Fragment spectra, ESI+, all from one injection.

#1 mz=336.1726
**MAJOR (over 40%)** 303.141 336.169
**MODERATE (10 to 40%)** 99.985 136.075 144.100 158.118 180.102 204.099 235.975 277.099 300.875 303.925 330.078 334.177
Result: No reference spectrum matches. No formula scored well. Neutral losses: C3H9N to 277.099. Low-mass fragments fit 158.118 C8H16NO2+, 136.075 C8H10NO+. RT = 2.3 min

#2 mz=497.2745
**MAJOR (over 40%)** 373.236 [C23H33O4+ (loss of C3H8O5)]
**MODERATE (10 to 40%)** 313.181 313.215 [C21H29O2+ (loss of C5H12O7)] 314.220 355.228 374.238 401.235 425.227 443.241 [C26H35O6+ (loss of 3 H2O)] 461.253 [C26H37O7+ (loss of 2 H2O)]
**MINOR (up to 10%)** 89.023 [C3H5O3+] 383.218 [C24H31O4+ (loss of C2H10O5)] 419.243 [C24H35O6+ (loss of C2H6O3)] 479.264 [C26H39O8+ (loss of H2O)]
Result: Ion formula probably C26H41O9+. RT = 3.3 min.
Structure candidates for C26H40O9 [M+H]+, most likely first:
Penicillactone E, CCCCCCC1C=C(C2(C(=O)OC)CC(C(O)C(O)CCCC)CC23CC(O)OC3=O)C(=O)O1 (0.10)
something else (0.90)

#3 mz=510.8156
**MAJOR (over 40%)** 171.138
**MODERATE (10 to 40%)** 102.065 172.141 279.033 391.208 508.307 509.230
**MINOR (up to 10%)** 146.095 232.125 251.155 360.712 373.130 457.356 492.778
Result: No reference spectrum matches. No formula scored well. Low-mass fragments fit 171.138 C10H19O2+, 146.095 C10H12N+, 102.065 C3H8N3O+. RT = 5.1 min

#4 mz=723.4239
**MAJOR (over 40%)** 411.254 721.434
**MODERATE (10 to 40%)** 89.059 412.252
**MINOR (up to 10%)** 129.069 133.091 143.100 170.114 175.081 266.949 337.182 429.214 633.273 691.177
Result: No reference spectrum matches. No formula scored well. Low-mass fragments fit 129.069 C10H9+, 89.059 C4H9O2+. RT = 5.1 min

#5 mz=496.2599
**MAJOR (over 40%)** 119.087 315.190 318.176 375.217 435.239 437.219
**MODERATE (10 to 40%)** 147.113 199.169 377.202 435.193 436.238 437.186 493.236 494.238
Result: Ion formula probably C24H40NaO9+. What was isolated is the M+1 isotope of that ion. RT = 5.3 min

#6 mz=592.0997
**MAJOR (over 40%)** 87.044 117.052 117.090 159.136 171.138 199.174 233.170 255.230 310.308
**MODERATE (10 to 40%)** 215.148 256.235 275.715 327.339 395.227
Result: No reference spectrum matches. No formula scored well. Low-mass fragments fit 87.044 C4H7O2+. RT = 8.7 min

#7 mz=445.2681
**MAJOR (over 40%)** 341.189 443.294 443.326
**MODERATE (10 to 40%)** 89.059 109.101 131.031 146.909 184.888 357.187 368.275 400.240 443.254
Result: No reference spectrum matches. No formula scored well. Low-mass fragments fit 109.101 C8H13+, 89.059 C4H9O2+. RT = 10.2 min

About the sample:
Sample origin: Homo sapiens
Instrument: maXis impact HD
Preparation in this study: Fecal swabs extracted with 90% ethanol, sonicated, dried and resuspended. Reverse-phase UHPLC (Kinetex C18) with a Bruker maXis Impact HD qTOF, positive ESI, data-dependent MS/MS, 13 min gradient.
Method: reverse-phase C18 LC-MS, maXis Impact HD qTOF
Extract: 90% ethanol-water
Material: stool (fecal swab)
Title: American Gut Phase 1 - Metabolomics
